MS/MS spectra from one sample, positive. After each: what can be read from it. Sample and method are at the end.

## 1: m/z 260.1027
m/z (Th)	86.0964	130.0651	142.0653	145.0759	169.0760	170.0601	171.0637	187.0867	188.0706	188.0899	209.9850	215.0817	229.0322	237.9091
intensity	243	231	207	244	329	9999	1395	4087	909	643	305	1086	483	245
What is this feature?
Precursor loses CH3NO to 215.0817. Main product ions: 215.0817 C12H11N2O2+, 188.0706 C11H10NO2+, 187.0867 C11H11N2O+, 170.0601 C11H8NO+. Ion C13H14N3O3+, likely [M+H]+ of C13H13N3O3; structure open. Retention time: 1.6 min.

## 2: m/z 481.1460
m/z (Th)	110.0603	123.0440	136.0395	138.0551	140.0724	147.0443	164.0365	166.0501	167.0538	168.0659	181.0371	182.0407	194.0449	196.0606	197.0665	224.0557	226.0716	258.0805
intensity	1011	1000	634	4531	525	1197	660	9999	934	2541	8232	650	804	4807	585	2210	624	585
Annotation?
Fragments with one fitting formula: 168.0659 C8H10NO3+, 138.0551 C7H8NO2+, 123.0440 C7H7O2+, 110.0603 C6H8NO+. Retention time: 1.9 min.

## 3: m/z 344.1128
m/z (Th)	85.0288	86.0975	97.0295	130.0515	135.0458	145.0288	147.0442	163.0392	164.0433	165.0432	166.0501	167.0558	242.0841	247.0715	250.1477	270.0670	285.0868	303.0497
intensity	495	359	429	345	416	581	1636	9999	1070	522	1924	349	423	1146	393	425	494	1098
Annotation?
Tentative composition C18H18NO6+. This ion alone may not settle the call. Retention time: 2.6 min.

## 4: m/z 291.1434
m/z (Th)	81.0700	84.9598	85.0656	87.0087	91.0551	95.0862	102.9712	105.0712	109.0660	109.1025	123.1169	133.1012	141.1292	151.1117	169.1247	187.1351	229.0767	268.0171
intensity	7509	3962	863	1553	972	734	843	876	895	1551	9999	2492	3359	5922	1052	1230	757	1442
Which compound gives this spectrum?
Fragments with one fitting formula: 151.1117 C10H15O+, 123.1169 C9H15+, 95.0862 C7H11+, 81.0700 C6H9+. Tentative formulas, best first: C13H23O7+ 0.49. Retention time: 3.0 min.

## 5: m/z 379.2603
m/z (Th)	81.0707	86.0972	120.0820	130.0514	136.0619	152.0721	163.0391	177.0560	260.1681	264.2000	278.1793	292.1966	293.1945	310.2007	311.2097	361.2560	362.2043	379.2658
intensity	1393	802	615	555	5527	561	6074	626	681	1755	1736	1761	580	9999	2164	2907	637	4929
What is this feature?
Fragments with one fitting formula: 136.0619 C5H6N5+, 86.0972 C5H12N+, 81.0707 C6H9+. Possible markers: 136.0619 (protonated adenine). Retention time: 3.0 min.

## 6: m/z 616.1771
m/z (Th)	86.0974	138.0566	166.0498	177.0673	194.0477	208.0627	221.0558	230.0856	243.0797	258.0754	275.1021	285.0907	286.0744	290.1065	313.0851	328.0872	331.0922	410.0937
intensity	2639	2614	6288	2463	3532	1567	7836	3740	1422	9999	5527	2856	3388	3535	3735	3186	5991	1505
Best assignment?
Not annotated. Retention time: 3.0 min.

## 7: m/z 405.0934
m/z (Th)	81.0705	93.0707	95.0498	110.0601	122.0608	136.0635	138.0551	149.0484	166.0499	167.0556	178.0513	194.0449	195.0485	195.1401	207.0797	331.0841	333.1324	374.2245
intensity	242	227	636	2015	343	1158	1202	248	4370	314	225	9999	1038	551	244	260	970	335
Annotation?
Fragments with one fitting formula: 138.0551 C7H8NO2+, 110.0601 C6H8NO+, 95.0498 C6H7O+. Retention time: 3.2 min.

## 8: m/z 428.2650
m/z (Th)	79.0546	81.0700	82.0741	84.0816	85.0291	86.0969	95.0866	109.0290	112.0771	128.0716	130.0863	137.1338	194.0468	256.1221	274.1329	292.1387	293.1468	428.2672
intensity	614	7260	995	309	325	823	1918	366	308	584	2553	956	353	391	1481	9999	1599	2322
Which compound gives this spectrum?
Tentative composition C22H38NO7+. Retention time: 3.2 min.

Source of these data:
Source: Zea mays
Acquired on: Q-Exactive
Study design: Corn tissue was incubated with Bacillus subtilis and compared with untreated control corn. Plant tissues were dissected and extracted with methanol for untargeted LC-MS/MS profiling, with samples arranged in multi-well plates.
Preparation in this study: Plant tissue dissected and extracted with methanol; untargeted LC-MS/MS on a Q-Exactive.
Treatment: untreated control
Extract: methanol
Material: corn plant tissue
Study: Corn-Bacillus Interaction V
Tags: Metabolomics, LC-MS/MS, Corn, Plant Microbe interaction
